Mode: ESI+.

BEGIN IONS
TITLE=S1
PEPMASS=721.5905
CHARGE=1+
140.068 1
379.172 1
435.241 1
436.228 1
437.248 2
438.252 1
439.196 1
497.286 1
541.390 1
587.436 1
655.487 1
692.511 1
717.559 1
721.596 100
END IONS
Best ion formula, uncertain: C51H77O2+. A better scan would help confirm this. Elutes at 3.4 min.

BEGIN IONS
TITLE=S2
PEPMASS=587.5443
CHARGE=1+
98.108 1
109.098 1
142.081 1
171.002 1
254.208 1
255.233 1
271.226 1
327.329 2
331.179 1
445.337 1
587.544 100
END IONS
Ion formula C36H72N2NaO2+; adduct and structure open. Another ion of the same compound would help confirm this. Elutes at 3.4 min.

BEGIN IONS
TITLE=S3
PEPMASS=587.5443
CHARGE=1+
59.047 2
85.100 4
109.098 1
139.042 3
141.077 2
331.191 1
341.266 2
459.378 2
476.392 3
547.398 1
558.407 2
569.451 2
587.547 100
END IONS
Ion formula C36H72N2NaO2+; adduct and structure open. Another ion of the same compound would help confirm this. Elutes at 3.4 min.

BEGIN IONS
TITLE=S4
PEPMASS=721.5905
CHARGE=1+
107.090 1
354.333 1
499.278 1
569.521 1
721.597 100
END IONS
Best ion formula, uncertain: C51H77O2+. A better scan would help confirm this. Elutes at 3.4 min.

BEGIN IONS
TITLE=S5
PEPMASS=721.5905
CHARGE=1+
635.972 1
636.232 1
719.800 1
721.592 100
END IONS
Best ion formula, uncertain: C51H77O2+. A better scan would help confirm this. Elutes at 3.5 min.

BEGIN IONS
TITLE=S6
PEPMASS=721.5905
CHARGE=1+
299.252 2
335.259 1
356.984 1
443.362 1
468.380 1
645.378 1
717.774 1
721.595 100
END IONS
Best ion formula, uncertain: C51H77O2+. A better scan would help confirm this. Elutes at 3.5 min.

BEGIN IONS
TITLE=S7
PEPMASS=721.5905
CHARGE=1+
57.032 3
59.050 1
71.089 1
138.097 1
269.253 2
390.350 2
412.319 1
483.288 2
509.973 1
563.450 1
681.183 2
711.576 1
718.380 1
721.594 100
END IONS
Best ion formula, uncertain: C51H77O2+. A better scan would help confirm this. Elutes at 3.5 min.

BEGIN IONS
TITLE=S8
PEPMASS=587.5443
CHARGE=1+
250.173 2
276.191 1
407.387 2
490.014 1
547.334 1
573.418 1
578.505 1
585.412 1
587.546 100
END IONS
Ion formula C36H72N2NaO2+; adduct and structure open. Another ion of the same compound would help confirm this. Elutes at 3.5 min.

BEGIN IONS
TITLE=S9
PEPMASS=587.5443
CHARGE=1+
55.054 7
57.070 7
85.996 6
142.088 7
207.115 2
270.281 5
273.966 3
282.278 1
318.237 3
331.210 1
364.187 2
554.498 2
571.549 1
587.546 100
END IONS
Ion formula C36H72N2NaO2+; adduct and structure open. Class: Fatty Acyls. Another ion of the same compound would help confirm this. Confidence 0.94. Elutes at 3.5 min.

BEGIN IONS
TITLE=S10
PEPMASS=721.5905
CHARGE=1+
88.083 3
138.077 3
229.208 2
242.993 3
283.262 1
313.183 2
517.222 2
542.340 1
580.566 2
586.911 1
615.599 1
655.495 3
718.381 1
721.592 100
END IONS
Best ion formula, uncertain: C51H77O2+. A better scan would help confirm this. Elutes at 3.5 min.

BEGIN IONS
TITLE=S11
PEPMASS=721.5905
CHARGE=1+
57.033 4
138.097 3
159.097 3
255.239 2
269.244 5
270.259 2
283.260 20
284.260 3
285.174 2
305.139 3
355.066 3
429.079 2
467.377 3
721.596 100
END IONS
Best ion formula, uncertain: C51H77O2+. A better scan would help confirm this. Elutes at 3.5 min.

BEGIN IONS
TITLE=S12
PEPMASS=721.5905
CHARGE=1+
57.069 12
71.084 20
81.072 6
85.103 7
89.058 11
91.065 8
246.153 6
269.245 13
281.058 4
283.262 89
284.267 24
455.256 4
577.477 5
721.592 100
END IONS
Tentatively CC(=CCCC(C)=CCCC(C)CCCC(C)CCCC(C)=CCC1=C(C)C(=O)c2ccccc2C1=O)CCC=C(C)CCC1C(C)=CCCC1(C)C or a related isomer (C51H76O2, [M+H]+). A better scan would help confirm this. Confidence 0.59. Elutes at 3.5 min.
Structure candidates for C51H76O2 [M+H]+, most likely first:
CC(=CCCC(C)=CCCC(C)CCCC(C)CCCC(C)=CCC1=C(C)C(=O)c2ccccc2C1=O)CCC=C(C)CCC1C(C)=CCCC1(C)C (0.59)
something else (0.41)

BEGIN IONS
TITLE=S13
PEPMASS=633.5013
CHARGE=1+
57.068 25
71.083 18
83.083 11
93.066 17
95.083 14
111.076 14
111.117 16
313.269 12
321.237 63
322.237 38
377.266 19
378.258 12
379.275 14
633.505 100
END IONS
Likely rhizochalin, CC(N)C(O)CCCCCCCC(=O)CCCCCCCCCCCCCCC(OC1OC(CO)C(O)C(O)C1O)C(C)N or a close isomer (C34H68N2O8, [M+H]+). Confidence 0.70. Elutes at 3.5 min.
Structure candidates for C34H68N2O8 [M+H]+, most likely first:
rhizochalin, CC(N)C(O)CCCCCCCC(=O)CCCCCCCCCCCCCCC(OC1OC(CO)C(O)C(O)C1O)C(C)N (0.70)
something else (0.30)

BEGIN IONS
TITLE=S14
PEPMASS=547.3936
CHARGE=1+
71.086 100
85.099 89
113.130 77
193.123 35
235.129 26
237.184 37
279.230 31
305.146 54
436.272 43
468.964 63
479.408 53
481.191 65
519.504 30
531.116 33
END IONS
Best ion formula, uncertain: C33H55O6+. A better scan would help confirm this. Elutes at 3.5 min.

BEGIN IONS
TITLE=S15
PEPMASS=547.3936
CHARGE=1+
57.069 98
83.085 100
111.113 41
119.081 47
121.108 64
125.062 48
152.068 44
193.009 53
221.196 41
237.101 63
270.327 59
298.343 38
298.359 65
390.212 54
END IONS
Best ion formula, uncertain: C33H55O6+. A better scan would help confirm this. Much of the strong signal is not assigned to this ion. Elutes at 3.5 min.

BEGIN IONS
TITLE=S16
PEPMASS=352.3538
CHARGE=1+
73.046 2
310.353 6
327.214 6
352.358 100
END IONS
Ion formula C23H46NO+; adduct and structure open. A better scan would help confirm this. Elutes at 3.6 min.

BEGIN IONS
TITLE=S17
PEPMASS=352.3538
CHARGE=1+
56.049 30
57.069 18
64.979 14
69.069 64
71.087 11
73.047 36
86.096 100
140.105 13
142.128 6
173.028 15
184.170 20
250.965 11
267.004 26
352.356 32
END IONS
C23H46NO+; most likely C23H45NO as [M+H]+. No structure assigned. Class: Piperidines. A better scan would help confirm this. Confidence 0.90. Elutes at 3.6 min.
Structure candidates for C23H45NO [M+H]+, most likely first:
1-piperidin-1-yloctadecan-1-one, CCCCCCCCCCCCCCCCCC(=O)N1CCCCC1 (in silico) (0.12)
something else (0.88)

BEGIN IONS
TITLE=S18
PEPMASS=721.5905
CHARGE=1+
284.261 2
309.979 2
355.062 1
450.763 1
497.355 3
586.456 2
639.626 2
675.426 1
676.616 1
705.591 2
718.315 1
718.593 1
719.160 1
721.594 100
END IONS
Best ion formula, uncertain: C51H77O2+. A better scan would help confirm this. Elutes at 3.6 min.

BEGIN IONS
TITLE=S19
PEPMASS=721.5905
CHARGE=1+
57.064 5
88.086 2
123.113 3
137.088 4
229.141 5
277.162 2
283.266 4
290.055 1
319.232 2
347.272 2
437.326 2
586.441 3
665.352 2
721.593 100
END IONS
Best ion formula, uncertain: C51H77O2+. A better scan would help confirm this. Elutes at 3.6 min.

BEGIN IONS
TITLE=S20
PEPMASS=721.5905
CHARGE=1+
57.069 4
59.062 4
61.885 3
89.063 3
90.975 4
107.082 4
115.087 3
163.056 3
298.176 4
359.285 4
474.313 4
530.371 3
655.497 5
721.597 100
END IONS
Best ion formula, uncertain: C51H77O2+. A better scan would help confirm this. Elutes at 3.6 min.

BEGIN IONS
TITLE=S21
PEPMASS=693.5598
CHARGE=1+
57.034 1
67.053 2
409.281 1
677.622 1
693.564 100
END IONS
C40H78NaO7+; most likely C40H78O7 as [M+Na]+. No structure assigned. A better scan would help confirm this. Confidence 0.74. Elutes at 3.6 min.

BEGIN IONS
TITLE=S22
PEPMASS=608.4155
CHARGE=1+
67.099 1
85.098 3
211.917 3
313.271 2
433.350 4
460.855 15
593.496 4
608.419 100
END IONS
Best ion formula, uncertain: C36H60NNaO3P+. Another ion of the same compound would help confirm this. Elutes at 3.6 min.

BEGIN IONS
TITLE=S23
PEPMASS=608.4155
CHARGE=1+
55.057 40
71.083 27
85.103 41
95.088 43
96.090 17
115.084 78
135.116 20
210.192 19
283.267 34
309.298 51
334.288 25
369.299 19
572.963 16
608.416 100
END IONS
Best ion formula, uncertain: C36H60NNaO3P+. Another ion of the same compound would help confirm this. Much of the strong signal is not assigned to this ion. Elutes at 3.6 min.

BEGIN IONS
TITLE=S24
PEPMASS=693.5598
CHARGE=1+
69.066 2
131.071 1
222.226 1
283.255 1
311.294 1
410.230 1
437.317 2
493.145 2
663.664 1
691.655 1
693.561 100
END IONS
Best ion formula, uncertain: C40H78NaO7+. A better scan would help confirm this. Elutes at 3.6 min.

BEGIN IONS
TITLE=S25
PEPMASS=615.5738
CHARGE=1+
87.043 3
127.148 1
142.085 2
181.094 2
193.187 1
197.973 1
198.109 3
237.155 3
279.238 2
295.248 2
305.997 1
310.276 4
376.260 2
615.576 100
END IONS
By mass alone: 127.148 C9H19+, 87.043 C4H7O2+. Elutes at 3.6 min.

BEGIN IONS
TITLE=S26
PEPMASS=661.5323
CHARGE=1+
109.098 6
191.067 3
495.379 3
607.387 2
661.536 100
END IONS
Best ion formula, uncertain: C39H74NaO6+. A better scan would help confirm this. Confidence 0.74. Elutes at 3.7 min.

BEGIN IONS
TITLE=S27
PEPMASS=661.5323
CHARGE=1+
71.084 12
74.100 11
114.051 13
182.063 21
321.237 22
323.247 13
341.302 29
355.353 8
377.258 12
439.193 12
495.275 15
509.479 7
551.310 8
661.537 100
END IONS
Best ion formula, uncertain: C39H74NaO6+. A better scan would help confirm this. Elutes at 3.7 min.

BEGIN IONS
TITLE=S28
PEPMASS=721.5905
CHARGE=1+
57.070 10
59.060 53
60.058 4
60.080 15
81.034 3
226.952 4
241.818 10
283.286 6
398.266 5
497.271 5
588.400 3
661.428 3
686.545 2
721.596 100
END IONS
By mass alone: 81.034 C5H5O+, 60.080 C3H10N+, 59.060 C2H7N2+, 57.070 C4H9+. Elutes at 3.7 min.

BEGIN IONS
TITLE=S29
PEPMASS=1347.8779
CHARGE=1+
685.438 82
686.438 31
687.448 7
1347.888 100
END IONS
Ion formula C84H126NaO8P2+; adduct and structure open. Another ion of the same compound would help confirm this. Much of the strong signal is not assigned to this ion. Elutes at 3.8 min.

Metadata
Species: Antarctic bacteria
Mass spectrometer: Agilent QTOF
Sample metadata: treatment: sodium nitroprusside (SNP)
Study: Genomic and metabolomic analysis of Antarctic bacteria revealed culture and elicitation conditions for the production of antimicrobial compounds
